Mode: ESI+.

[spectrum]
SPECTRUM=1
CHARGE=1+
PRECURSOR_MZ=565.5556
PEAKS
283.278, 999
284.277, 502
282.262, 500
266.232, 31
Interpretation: Ion formula probably C36H71N2O2+. The selected precursor is its M+2 isotope peak. It comes off at 1472 s.

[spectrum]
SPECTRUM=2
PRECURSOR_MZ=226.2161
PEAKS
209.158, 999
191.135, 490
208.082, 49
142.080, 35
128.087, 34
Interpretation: The ion is C14H28NO+. A better scan would help confirm this. Some main peaks are unassigned, so the spectrum may be mixed. It comes off at 1473 s.

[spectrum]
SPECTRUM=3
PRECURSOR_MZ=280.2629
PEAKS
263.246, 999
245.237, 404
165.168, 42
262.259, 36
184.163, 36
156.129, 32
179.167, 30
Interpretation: The ion is C18H34NO+. A better scan would help confirm this. Some main peaks are unassigned, so the spectrum may be mixed. It comes off at 1477 s.

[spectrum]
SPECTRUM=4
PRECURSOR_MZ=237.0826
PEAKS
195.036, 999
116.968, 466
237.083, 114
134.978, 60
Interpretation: Probably not a sample metabolite as such: calcium adduct ion, CaC8H21O3S+. (p = 0.93). It comes off at 1477 s.

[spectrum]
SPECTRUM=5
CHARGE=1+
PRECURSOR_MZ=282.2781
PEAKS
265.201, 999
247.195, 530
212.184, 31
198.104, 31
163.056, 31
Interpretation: The ion is C18H36NO+. A better scan would help confirm this. Some main peaks are unassigned, so the spectrum may be mixed. It comes off at 1480 s.

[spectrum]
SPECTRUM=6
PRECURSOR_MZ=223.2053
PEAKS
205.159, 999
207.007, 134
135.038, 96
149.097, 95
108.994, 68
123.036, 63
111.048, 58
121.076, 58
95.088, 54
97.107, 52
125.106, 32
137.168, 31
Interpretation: Ion formula probably C15H27O+. Some main peaks are unassigned, so the spectrum may be mixed. It comes off at 1498 s.

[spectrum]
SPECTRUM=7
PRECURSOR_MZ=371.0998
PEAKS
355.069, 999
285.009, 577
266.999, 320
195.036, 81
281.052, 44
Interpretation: Likely siloxane background ion. (p = 0.95). It comes off at 1502 s.

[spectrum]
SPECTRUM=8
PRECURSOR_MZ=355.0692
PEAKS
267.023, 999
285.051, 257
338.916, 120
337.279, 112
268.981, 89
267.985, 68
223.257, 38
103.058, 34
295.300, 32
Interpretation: Likely siloxane background ion. A better scan would help confirm this. (p = 0.93). It comes off at 1505 s.

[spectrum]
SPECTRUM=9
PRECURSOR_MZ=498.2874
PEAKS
216.981, 999 C7H5O6S+
481.451, 306
480.460, 284
435.477, 132
452.737, 90
453.536, 84
489.261, 72
294.222, 63
413.126, 58
426.308, 56
454.651, 47
353.333, 47
479.742, 44
336.364, 42
471.163, 40
312.329, 39
463.299, 39
438.420, 39
445.408, 38
414.166, 36
339.293, 34
189.215, 33
470.220, 32
271.255, 32
410.395, 31
Interpretation: [M+H-H2O]+ of C26H45NO7S; a weak lead is Taurocholic acid, CC(CCC(=O)NCCS(=O)(=O)O)C1CCC2C3C(O)CC4CC(O)CCC4(C)C3CC(O)C12C or something close to it. (p = 0.54). It comes off at 1508 s.

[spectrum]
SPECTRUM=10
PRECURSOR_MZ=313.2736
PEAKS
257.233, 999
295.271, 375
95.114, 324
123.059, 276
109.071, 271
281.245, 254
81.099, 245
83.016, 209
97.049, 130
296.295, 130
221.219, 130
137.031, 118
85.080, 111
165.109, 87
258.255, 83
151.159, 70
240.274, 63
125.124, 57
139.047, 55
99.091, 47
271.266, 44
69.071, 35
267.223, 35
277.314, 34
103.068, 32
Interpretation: Ion formula probably C19H37O3+. A better scan would help confirm this. It comes off at 1509 s.

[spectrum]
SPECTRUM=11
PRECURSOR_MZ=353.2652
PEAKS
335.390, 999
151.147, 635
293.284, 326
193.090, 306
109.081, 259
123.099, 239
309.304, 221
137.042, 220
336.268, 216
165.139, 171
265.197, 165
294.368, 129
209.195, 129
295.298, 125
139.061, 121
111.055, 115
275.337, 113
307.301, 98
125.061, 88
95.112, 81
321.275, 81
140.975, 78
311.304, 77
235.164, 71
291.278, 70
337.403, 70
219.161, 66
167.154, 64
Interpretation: Low-mass fragments fit 167.154 C10H19N2+, 151.147 C11H19+, 111.055 C5H7N2O+. It comes off at 1516 s.

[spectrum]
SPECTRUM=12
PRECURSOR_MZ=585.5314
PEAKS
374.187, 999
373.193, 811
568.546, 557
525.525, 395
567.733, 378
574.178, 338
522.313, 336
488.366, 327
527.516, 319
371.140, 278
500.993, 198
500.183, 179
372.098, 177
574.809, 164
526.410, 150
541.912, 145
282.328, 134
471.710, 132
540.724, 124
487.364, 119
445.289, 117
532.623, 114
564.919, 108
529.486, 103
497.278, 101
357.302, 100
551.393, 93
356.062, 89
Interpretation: The ion is C36H70N2NaO2+. This ion alone may not settle the call. Some main peaks are unassigned, so the spectrum may be mixed. It comes off at 1527 s.

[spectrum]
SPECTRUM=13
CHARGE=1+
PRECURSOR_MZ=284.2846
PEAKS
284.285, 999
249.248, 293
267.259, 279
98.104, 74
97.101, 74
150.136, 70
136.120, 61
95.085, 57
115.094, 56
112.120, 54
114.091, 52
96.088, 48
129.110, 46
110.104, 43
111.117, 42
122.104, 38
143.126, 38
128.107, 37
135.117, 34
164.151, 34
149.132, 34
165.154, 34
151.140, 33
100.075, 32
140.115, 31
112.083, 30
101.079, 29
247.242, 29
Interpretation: Losses from the precursor: NH3 to 267.259, H2O + NH3 to 249.248. It comes off at 1528 s.

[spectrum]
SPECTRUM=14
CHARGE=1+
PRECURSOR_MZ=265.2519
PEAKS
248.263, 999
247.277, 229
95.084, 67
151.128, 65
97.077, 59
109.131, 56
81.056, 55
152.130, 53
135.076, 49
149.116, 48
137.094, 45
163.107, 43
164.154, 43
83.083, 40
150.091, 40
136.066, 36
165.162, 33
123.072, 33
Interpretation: The ion is C18H33O+. A better scan would help confirm this. It comes off at 1529 s.

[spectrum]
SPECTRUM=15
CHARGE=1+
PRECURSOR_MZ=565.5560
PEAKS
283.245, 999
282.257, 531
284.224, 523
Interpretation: Ion formula probably C36H71N2O2+. The selected precursor is its M+2 isotope peak. It comes off at 1533 s.

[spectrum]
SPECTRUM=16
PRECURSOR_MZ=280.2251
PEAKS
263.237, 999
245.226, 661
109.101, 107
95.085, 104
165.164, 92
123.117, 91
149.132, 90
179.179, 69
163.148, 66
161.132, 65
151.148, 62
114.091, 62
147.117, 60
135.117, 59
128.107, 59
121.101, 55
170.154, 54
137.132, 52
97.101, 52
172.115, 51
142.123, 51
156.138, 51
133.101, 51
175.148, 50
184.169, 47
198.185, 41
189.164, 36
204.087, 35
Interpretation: Low-mass fragments fit 170.154 C10H20NO+, 165.164 C12H21+, 163.148 C12H19+, 161.132 C12H17+, 151.148 C11H19+, 149.132 C11H17+, 147.117 C11H15+, 142.123 C8H16NO+, 137.132 C10H17+, 135.117 C10H15+, 128.107 C7H14NO+, 123.117 C9H15+, 121.101 C9H13+, 109.101 C8H13+, 97.101 C7H13+, 95.085 C7H11+. It comes off at 1539 s.

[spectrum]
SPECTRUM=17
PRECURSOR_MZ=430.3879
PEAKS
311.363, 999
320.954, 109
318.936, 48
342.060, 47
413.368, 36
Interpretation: Ion formula probably C25H52NO4+. A better scan would help confirm this. Some main peaks are unassigned, so the spectrum may be mixed. It comes off at 1546 s.

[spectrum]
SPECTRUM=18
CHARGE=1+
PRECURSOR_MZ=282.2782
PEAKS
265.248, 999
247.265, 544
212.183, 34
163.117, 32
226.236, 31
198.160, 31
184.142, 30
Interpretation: Ion formula probably C18H36NO+. It comes off at 1548 s.

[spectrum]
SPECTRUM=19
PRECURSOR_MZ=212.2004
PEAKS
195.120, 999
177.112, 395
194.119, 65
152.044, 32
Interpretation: Ion formula probably C13H26NO+. Some main peaks are unassigned, so the spectrum may be mixed. It comes off at 1552 s.

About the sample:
Source: Homo sapiens
Instrument: LTQ Orbitrap Velos
Method: lipidomics, positive mode
Time: 7 hours
Material: Calu-3 2B4 cells
Treatment: icMERS-CoV infection
Project: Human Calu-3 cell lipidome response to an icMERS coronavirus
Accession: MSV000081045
